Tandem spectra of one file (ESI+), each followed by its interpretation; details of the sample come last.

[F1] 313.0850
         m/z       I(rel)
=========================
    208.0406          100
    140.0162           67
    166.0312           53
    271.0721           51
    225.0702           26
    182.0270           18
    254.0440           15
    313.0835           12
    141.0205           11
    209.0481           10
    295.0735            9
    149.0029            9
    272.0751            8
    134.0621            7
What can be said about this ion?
Peaks explained: 209.0481 C7H13O5S+, 182.0270 C8H8NO2S+, 166.0312 C8H8NOS+, 140.0162 C6H6NOS+. [M+H]+ of C13H16N2O5S, probably Acetaminophen mercapturate, CC(=O)Nc1ccc(O)c(SCC(NC(C)=O)C(=O)O)c1. Likely class: Carboxylic acids and derivatives. (p = 0.71). tR 0.7 min.
Possible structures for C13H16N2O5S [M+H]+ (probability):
- Acetaminophen mercapturate, CC(=O)Nc1ccc(O)c(SCC(NC(C)=O)C(=O)O)c1 71%
- not listed 29%

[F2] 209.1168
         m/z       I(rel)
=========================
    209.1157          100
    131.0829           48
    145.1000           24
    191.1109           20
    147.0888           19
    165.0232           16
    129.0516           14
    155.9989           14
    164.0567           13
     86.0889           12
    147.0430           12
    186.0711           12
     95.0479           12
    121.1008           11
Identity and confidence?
Peaks explained: 147.0430 C9H7O2+, 145.1000 C11H13+, 95.0479 C6H7O+. Composition C12H17O3+; not identified further. Some main peaks are unassigned, so the spectrum may be mixed. tR 0.9 min.

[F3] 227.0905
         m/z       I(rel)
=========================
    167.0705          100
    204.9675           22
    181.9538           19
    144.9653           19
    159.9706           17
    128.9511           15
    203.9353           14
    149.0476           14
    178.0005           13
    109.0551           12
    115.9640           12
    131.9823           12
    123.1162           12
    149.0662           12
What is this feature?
By mass alone: 167.0705 C9H11O3+, 123.1162 C9H15+. tR 1.1 min.

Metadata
Organism or sample type: Homo sapiens
MS platform: maXis
Sample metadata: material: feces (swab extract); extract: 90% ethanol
Project: AMG 500 09202016
